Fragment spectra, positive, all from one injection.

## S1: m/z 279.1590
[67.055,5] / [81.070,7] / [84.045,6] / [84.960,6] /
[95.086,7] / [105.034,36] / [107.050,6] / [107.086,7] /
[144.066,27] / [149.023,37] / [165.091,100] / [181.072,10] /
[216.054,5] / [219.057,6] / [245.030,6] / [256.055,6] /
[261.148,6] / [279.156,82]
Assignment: Formula candidates: C16H23O4+ 0.77. The first would be C16H22O4 as [M+H]+. Assuming C16H23O4+: assigned ions: 261.148 C16H21O3+, 165.091 C10H13O2+, 149.023 C8H5O3+, 107.086 C8H11+, 107.050 C7H7O+, 105.034 C7H5O+, 95.086 C7H11+, 81.070 C6H9+, 67.055 C5H7+. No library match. RT = 2.8 min

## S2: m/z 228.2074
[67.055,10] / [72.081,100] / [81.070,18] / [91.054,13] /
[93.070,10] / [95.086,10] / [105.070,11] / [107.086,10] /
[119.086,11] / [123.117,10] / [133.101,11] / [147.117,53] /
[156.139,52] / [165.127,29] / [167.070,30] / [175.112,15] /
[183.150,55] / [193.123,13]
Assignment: Ion formula probably C12H26N3O+. A better scan would help confirm this. Estimated probability 0.90. RT = 2.9 min.
Fragment ions: 67.055: C5H7+; 72.081: C4H10N+; 81.070: C6H9+; 91.054: C7H7+; 93.070: C7H9+; 95.086: C7H11+; 105.070: C8H9+; 107.086: C8H11+; 119.086: C9H11+; 123.117: C9H15+; 156.139: C9H18NO+; 183.150: C10H19N2O+

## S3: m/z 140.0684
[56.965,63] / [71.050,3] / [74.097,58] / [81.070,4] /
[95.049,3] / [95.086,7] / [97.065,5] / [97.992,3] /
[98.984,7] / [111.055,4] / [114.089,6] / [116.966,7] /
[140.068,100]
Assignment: Ion formula probably C5H11NNaO2+. This spectrum alone may not be enough to confirm it. Some main peaks are unassigned, so the spectrum may be mixed. RT = 2.9 min

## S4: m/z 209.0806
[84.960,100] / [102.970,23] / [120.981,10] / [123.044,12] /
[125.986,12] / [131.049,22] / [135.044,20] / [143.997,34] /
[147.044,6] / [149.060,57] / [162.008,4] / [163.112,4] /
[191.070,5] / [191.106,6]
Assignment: Composition C11H13O4+; not identified further. A better scan would help confirm this. Some main peaks are unassigned, so the spectrum may be mixed. RT = 2.9 min

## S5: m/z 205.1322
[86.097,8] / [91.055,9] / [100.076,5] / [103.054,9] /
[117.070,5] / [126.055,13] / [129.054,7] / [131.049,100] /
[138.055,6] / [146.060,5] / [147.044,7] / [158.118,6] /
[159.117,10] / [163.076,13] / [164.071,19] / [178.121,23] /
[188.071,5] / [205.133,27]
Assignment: Ion formula probably C10H18N2NaO+. Another ion of the same compound would help confirm this. Some main peaks are unassigned, so the spectrum may be mixed. RT = 2.9 min

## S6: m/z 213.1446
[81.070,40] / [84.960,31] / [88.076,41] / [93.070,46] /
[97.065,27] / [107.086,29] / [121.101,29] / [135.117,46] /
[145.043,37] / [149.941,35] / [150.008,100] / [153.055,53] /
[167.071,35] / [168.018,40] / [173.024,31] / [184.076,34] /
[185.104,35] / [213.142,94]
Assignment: Formula: undetermined. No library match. RT = 2.9 min

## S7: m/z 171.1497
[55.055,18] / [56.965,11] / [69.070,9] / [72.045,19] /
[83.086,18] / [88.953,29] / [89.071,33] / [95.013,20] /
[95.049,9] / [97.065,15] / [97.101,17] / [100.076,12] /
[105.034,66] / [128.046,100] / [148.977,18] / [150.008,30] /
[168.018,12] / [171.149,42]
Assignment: Ion formula probably C9H19N2O+. A better scan would help confirm this. Some main peaks are unassigned, so the spectrum may be mixed. RT = 2.9 min

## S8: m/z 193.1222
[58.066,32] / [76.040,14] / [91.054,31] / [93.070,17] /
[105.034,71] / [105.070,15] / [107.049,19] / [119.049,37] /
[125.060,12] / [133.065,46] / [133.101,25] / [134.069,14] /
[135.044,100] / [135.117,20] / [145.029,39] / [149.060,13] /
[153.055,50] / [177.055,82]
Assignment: C12H17O2+; most likely C12H16O2 as [M+H]+. No structure assigned. Estimated probability 0.77. RT = 2.9 min.
Fragment ions: 91.054: C7H7+; 93.070: C7H9+; 105.034: C7H5O+; 105.070: C8H9+; 107.049: C7H7O+; 119.049: C8H7O+; 125.060: C7H9O2+; 133.065: C9H9O+; 133.101: C10H13+; 135.044: C8H7O2+; 135.117: C10H15+; 149.060: C9H9O2+

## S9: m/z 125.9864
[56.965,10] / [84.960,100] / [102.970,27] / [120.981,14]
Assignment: Likely calcium adduct ion: CaC3H4NO2+. Estimated probability 0.65. RT = 2.9 min

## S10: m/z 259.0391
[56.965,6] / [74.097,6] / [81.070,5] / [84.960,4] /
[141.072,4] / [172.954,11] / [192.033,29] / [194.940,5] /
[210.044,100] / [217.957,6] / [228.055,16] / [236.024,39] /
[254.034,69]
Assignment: Reads as metal adduct ion. Estimated probability 0.66. RT = 2.9 min

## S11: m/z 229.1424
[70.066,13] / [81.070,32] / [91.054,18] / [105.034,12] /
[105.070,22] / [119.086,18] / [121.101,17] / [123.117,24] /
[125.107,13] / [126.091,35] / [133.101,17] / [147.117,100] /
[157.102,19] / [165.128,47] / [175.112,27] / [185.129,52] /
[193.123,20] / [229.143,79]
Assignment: Precursor loses 3 H2O to 175.112, CH2O2 + H2O to 165.128. Low-mass fragments fit 165.128 C11H17O+, 125.107 C7H13N2+, 123.117 C9H15+, 121.101 C9H13+, 81.070 C6H9+, 70.066 C4H8N+. Formula: undetermined. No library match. RT = 2.9 min

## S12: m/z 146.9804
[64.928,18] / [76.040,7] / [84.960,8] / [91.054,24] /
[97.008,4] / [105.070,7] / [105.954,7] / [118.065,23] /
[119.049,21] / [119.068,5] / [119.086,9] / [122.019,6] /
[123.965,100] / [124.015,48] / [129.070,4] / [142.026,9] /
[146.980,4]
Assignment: Formula: undetermined. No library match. RT = 3.0 min

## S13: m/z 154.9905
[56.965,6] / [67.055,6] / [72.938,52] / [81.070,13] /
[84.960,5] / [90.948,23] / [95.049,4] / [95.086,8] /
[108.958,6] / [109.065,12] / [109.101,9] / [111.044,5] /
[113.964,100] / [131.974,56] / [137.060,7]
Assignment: Reads as inorganic or metal-containing ion. Estimated probability 0.80. RT = 3.0 min

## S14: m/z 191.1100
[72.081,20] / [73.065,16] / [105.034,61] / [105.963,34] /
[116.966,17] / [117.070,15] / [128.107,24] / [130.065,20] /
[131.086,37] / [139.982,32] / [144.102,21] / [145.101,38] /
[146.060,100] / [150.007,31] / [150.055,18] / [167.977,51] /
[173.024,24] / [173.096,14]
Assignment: Low-mass fragments fit 128.107 C7H14NO+, 73.065 C4H9O+. Formula: undetermined. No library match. RT = 3.0 min

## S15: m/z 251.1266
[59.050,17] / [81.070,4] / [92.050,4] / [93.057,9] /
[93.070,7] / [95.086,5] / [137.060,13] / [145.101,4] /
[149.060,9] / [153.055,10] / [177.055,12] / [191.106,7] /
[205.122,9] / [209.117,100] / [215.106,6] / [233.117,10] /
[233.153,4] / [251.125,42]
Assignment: Likely magnesium adduct ion: MgC14H17N3+. Estimated probability 0.52. RT = 3.0 min

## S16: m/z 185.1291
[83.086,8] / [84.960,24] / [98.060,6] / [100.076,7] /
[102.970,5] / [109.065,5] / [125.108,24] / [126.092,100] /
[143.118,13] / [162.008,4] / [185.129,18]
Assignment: C9H17N2O2+; most likely C9H16N2O2 as [M+H]+. No structure assigned. Estimated probability 0.87. RT = 3.1 min.
Fragment ions: 83.086: C6H11+; 98.060: C5H8NO+; 100.076: C5H10NO+; 109.065: C7H9O+; 125.108: C7H13N2+; 126.092: C7H12NO+; 143.118: C7H15N2O+; 185.129: C9H17N2O2+ (precursor)
Possible structures for C9H16N2O2 [M+H]+ (probability): N-[3-(2-oxopyrrolidin-1-yl)propyl]acetamide, CC(=O)NCCCN1CCCC1=O 0.51; not listed 0.49

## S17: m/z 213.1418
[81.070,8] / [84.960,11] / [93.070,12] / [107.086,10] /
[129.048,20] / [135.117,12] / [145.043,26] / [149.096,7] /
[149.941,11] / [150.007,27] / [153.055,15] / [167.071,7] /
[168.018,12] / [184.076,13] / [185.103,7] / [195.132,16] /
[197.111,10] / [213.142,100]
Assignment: Precursor loses H2O to 195.132. Low-mass fragments fit 135.117 C10H15+, 107.086 C8H11+, 93.070 C7H9+, 81.070 C6H9+. Formula: undetermined. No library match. RT = 3.1 min

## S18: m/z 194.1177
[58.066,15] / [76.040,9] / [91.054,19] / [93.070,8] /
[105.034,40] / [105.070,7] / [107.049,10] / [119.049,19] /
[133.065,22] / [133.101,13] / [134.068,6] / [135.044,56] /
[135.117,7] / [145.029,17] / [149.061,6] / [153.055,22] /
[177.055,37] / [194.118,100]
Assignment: Ion formula probably C11H16NO2+. Estimated probability 0.57. RT = 3.1 min.
Fragment ions: 58.066: C3H8N+; 76.040: C2H6NO2+; 91.054: C7H7+; 93.070: C7H9+; 105.034: C7H5O+; 105.070: C8H9+; 107.049: C7H7O+; 119.049: C8H7O+; 133.065: C9H9O+; 133.101: C10H13+; 135.044: C8H7O2+; 135.117: C10H15+; 194.118: C11H16NO2+ (precursor)

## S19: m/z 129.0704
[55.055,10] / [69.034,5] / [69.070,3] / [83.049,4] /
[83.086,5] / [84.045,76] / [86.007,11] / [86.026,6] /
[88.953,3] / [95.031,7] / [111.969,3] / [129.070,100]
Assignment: Ion formula probably C10H9+. RT = 3.1 min

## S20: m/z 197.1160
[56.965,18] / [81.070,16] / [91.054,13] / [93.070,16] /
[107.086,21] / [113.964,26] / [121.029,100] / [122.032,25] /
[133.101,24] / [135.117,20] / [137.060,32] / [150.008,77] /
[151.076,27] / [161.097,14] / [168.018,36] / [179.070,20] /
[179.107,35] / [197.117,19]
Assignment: Ion formula probably C9H18NaO3+. This spectrum alone may not be enough to confirm it. Some main peaks are unassigned, so the spectrum may be mixed. RT = 3.1 min

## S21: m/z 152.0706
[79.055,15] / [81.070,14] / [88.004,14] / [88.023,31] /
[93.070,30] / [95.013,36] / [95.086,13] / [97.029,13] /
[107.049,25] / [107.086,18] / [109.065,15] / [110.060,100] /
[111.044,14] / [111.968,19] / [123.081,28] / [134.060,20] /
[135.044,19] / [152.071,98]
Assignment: C8H10NO2+; most likely C8H9NO2 as [M+H]+. No structure assigned. Estimated probability 0.73. RT = 3.1 min.
Fragment ions: 79.055: C6H7+; 81.070: C6H9+; 93.070: C7H9+; 95.013: C5H3O2+; 97.029: C5H5O2+; 107.049: C7H7O+; 109.065: C7H9O+; 110.060: C6H8NO+; 111.044: C6H7O2+; 134.060: C8H8NO+; 135.044: C8H7O2+; 152.071: C8H10NO2+ (precursor)
Possible structures for C8H9NO2 [M+H]+ (probability): Acetaminophen, CC(=O)Nc1ccc(O)cc1 0.18; 1,2,3,6-Tetrahydrophthalimide, O=C1NC(=O)C2CC=CCC12 0.11; 2-Acetamidophenol, CC(=O)Nc1ccccc1O 0.05; not listed 0.66

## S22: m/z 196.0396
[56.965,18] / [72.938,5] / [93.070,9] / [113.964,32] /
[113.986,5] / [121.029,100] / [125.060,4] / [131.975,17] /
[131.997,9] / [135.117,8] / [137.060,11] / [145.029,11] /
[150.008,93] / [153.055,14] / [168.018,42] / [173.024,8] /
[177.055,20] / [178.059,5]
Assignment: Likely calcium adduct ion: CaC6H10N3O2+. Estimated probability 0.67. RT = 3.2 min

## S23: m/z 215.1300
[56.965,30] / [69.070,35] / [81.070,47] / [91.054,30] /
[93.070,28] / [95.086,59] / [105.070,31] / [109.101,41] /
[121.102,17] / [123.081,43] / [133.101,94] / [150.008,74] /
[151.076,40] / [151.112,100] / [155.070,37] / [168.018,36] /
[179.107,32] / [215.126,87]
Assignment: Low-mass fragments fit 151.112 C10H15O+, 121.102 C9H13+, 109.101 C8H13+, 95.086 C7H11+, 93.070 C7H9+, 81.070 C6H9+, 69.070 C5H9+. Formula: undetermined. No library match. RT = 3.2 min

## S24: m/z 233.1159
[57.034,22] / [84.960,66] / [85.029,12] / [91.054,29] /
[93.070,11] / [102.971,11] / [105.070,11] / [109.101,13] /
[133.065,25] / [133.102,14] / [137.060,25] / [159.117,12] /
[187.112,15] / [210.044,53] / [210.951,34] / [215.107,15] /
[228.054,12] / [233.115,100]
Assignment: Ion formula probably C12H18NaO3+. Another ion of the same compound would help confirm this. Estimated probability 0.75. RT = 3.3 min.
Fragment ions: 57.034: C3H5O+; 85.029: C4H5O2+; 91.054: C7H7+; 93.070: C7H9+; 105.070: C8H9+; 109.101: C8H13+; 133.065: C9H9O+; 133.102: C10H13+; 137.060: C8H9O2+; 159.117: C12H15+; 233.115: C12H18NaO3+ (precursor)

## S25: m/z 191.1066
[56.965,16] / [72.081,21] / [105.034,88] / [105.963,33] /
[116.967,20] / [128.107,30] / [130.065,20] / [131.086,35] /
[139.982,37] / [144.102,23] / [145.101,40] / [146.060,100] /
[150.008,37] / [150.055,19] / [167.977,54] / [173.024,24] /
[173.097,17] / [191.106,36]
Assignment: Ion formula probably C12H15O2+. Some main peaks are unassigned, so the spectrum may be mixed. RT = 3.3 min

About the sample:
MS platform: Q Exactive
Run type: blank
Method: C18 positive ESI, Q Exactive
Study: Amerindians UrbanizationGradient
Tags: feces, urine, skin, urban
